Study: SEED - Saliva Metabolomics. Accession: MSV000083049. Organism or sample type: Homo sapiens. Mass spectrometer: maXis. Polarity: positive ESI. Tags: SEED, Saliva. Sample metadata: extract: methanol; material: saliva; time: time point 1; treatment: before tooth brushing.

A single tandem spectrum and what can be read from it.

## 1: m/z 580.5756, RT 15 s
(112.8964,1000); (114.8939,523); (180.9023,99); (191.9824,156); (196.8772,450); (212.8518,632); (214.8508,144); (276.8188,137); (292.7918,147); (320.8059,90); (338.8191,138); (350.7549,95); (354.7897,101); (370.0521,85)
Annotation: Likely inorganic or metal-containing ion. Confidence 0.65.
